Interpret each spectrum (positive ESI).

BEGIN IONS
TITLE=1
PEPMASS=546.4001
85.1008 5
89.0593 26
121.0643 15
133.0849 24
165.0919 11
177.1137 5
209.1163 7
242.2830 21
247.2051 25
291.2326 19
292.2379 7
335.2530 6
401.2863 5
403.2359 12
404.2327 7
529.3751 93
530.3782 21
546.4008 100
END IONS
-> Best ion formula, uncertain: C29H56NO8+. tR 6.4 min.
Peak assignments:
- m/z 85.1008 C6H13+
- m/z 121.0643 C8H9O+
- m/z 209.1163 C12H17O3+
- m/z 242.2830 C16H36N+
- m/z 247.2051 C17H27O+
- m/z 291.2326 C19H31O2+
- m/z 401.2863 C22H41O6+
- m/z 529.3751 C29H53O8+ loss of NH3
- m/z 546.4008 C29H56NO8+ precursor

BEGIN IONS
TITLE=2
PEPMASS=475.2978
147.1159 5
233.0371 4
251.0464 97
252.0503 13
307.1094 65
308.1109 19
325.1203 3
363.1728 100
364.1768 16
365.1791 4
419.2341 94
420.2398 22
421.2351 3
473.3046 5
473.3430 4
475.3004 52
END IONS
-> Precursor loses C4H8 to 419.2341. By mass alone: 147.1159 C11H15+. Candidate ion formulas, none certain: C28H44O4P+ (69% of fragment height). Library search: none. tR 6.3 min.

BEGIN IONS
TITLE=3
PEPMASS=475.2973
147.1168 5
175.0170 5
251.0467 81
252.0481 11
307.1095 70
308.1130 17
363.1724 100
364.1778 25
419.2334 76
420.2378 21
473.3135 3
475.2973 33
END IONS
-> Ion C28H44O4P+, likely [M+H]+ of C28H43O4P; structure open. tR 6.3 min.
Candidates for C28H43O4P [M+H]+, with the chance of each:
- 30% bis(2,4-ditert-butylphenyl) hydrogen phosphate, CC(C)(C)c1ccc(OP(=O)(O)Oc2ccc(C(C)(C)C)cc2C(C)(C)C)c(C(C)(C)C)c1
- 7% bis(2,6-ditert-butylphenyl) hydrogen phosphate, CC(C)(C)c1cccc(C(C)(C)C)c1OP(=O)(O)Oc1c(C(C)(C)C)cccc1C(C)(C)C
- 4% CC(C)(C)CC(C)(C)c1ccc(OP(=O)(O)Oc2ccc(C(C)(C)CC(C)(C)C)cc2)cc1
- 3% bis(3,5-ditert-butylphenyl) hydrogen phosphate, CC(C)(C)c1cc(OP(=O)(O)Oc2cc(C(C)(C)C)cc(C(C)(C)C)c2)cc(C(C)(C)C)c1
- 56% none of these
Peak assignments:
- m/z 147.1168 C11H15+
- m/z 251.0467 C12H12O4P+
- m/z 307.1095 C16H20O4P+
- m/z 363.1724 C20H28O4P+
- m/z 419.2334 C24H36O4P+ loss of C4H8
- m/z 475.2973 C28H44O4P+ precursor

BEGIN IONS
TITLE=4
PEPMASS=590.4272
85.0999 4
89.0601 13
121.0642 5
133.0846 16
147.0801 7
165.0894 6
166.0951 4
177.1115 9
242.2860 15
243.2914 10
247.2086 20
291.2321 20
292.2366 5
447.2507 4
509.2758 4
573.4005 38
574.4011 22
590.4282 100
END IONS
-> Tentatively CCCCCCCCCc1ccc(OCCOCCOCCOCCOCCOCCOCCOCCO)cc1 or a related isomer (C31H56O9, [M+NH4]+). A better scan would help confirm this. tR 6.4 min.
Candidates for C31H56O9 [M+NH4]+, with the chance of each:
- 38% CCCCCCCCCc1ccc(OCCOCCOCCOCCOCCOCCOCCOCCO)cc1
- 8% CCCCCCC(C)(C)c1ccc(OCCOCCOCCOCCOCCOCCOCCOCCO)cc1
- 6% CCCCCCCCCc1ccccc1OCCOCCOCCOCCOCCOCCOCCOCCO
- 3% CCC(C)CCC(CC)c1ccc(OCCOCCOCCOCCOCCOCCOCCOCCO)cc1
- 45% none of these
Peak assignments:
- m/z 121.0642 C8H9O+
- m/z 147.0801 C10H11O+
- m/z 291.2321 C19H31O2+
- m/z 573.4005 C31H57O9+ loss of NH3
- m/z 590.4282 C31H60NO9+ precursor

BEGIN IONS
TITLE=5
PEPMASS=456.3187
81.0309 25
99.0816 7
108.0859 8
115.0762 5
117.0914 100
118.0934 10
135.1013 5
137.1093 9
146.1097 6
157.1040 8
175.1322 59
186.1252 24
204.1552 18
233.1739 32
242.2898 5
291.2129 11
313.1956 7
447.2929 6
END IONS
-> By mass alone: 135.1013 C6H15O3+, 117.0914 C6H13O2+. Formula: undetermined. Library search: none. tR 6.3 min.

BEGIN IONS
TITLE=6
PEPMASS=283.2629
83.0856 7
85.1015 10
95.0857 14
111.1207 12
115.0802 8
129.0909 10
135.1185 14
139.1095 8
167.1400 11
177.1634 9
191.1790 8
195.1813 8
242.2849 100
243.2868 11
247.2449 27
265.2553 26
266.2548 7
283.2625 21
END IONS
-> The ion is C18H35O2+. A better scan would help confirm this. Much of the strong signal is not assigned to this ion. tR 6.3 min.

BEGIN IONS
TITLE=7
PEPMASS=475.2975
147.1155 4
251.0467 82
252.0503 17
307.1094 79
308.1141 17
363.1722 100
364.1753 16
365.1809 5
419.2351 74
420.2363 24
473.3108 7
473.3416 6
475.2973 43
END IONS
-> Ion C28H44O4P+, likely [M+H]+ of C28H43O4P; structure open. tR 6.3 min.
Candidates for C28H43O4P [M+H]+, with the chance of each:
- 30% bis(2,4-ditert-butylphenyl) hydrogen phosphate, CC(C)(C)c1ccc(OP(=O)(O)Oc2ccc(C(C)(C)C)cc2C(C)(C)C)c(C(C)(C)C)c1
- 7% bis(2,6-ditert-butylphenyl) hydrogen phosphate, CC(C)(C)c1cccc(C(C)(C)C)c1OP(=O)(O)Oc1c(C(C)(C)C)cccc1C(C)(C)C
- 4% CC(C)(C)CC(C)(C)c1ccc(OP(=O)(O)Oc2ccc(C(C)(C)CC(C)(C)C)cc2)cc1
- 3% bis(3,5-ditert-butylphenyl) hydrogen phosphate, CC(C)(C)c1cc(OP(=O)(O)Oc2cc(C(C)(C)C)cc(C(C)(C)C)c2)cc(C(C)(C)C)c1
- 56% none of these
Peak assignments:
- m/z 147.1155 C11H15+
- m/z 251.0467 C12H12O4P+
- m/z 307.1094 C16H20O4P+
- m/z 363.1722 C20H28O4P+
- m/z 419.2351 C24H36O4P+ loss of C4H8
- m/z 475.2973 C28H44O4P+ precursor

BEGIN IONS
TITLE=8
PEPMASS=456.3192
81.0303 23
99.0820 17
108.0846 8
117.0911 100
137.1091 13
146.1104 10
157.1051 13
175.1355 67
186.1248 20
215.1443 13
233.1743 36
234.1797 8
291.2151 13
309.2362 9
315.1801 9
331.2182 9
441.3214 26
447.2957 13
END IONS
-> By mass alone: 117.0911 C6H13O2+. Formula: undetermined. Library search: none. tR 6.3 min.

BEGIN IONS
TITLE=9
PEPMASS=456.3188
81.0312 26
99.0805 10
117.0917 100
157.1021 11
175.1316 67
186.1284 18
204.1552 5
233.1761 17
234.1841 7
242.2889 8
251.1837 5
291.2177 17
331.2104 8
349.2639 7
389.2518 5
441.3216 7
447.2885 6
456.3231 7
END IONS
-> Ion C21H46NO9+, likely [M+NH4]+ of C21H42O9; structure open. A better scan would help confirm this. tR 6.3 min.
Peak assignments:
- m/z 99.0805 C6H11O+
- m/z 117.0917 C6H13O2+
- m/z 175.1316 C9H19O3+
- m/z 186.1284 C13H16N+
- m/z 233.1761 C15H23NO+•
- m/z 234.1841 C15H24NO+
- m/z 251.1837 C12H27O5+
- m/z 291.2177 C15H31O5+
- m/z 389.2518 C20H37O7+ loss of CH9NO2

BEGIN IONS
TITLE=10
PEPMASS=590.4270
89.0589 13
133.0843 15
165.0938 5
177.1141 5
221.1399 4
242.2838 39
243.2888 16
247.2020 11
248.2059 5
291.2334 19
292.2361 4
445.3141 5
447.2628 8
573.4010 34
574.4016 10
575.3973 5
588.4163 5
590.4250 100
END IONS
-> Best ion formula, uncertain: C31H60NO9+. A better scan would help confirm this. tR 6.4 min.

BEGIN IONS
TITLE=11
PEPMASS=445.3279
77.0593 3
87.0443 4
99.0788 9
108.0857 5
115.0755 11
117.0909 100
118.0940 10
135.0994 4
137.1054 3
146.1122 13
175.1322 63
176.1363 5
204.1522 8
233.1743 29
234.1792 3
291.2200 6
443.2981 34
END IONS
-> Ion C23H45N2O6+, likely [M+H]+ of C23H44N2O6; structure open. A better scan would help confirm this. tR 6.3 min.
Candidates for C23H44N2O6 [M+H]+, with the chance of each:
- 11% CCCCCCCCCCCCCCCC(O)CC(=O)NCC(=O)NC(CO)C(=O)O (in silico)
- 89% none of these
Peak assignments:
- m/z 115.0755 C6H11O2+
- m/z 117.0909 C6H13O2+
- m/z 175.1322 C9H19O3+
- m/z 233.1743 C12H25O4+

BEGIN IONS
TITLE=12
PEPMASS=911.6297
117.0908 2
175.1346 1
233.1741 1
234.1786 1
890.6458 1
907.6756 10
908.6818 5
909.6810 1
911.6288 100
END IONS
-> The ion is C45H92NaO16+. Another ion of the same compound would help confirm this. tR 6.3 min.

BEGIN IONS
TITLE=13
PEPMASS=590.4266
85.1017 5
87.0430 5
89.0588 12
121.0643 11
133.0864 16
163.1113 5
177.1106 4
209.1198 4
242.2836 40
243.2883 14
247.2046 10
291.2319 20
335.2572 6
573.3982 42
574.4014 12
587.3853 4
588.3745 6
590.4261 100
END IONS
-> Best ion formula, uncertain: C31H60NO9+. Likely class: Phenol ethers. tR 6.4 min.
Peak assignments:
- m/z 85.1017 C6H13+
- m/z 87.0430 C4H7O2+
- m/z 121.0643 C8H9O+
- m/z 163.1113 C11H15O+
- m/z 209.1198 C15H15N+•
- m/z 242.2836 C16H36N+
- m/z 247.2046 C17H27O+
- m/z 291.2319 C19H31O2+
- m/z 573.3982 C31H57O9+ loss of NH3
- m/z 590.4261 C31H60NO9+ precursor

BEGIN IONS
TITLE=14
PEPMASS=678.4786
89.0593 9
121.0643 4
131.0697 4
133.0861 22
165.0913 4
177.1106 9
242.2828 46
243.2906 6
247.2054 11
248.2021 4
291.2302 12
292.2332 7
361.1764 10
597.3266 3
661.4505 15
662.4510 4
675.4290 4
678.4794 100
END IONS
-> Best ion formula, uncertain: C35H68NO11+. tR 6.4 min.
Peak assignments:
- m/z 89.0593 C4H9O2+
- m/z 121.0643 C8H9O+
- m/z 131.0697 C6H11O3+
- m/z 133.0861 C6H13O3+
- m/z 165.0913 C10H13O2+
- m/z 177.1106 C8H17O4+
- m/z 242.2828 C16H36N+
- m/z 247.2054 C17H27O+
- m/z 291.2302 C19H31O2+
- m/z 661.4505 C35H65O11+ loss of NH3
- m/z 678.4794 C35H68NO11+ precursor

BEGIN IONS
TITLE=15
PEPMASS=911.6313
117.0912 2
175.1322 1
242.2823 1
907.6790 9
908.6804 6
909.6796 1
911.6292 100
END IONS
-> Best ion formula, uncertain: C45H92NaO16+. Another ion of the same compound would help confirm this. tR 6.3 min.

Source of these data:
Acquired on: maXis
Study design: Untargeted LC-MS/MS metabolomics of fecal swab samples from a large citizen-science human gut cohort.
This injection: run type: blank
Title: AmericanGut3K dataset
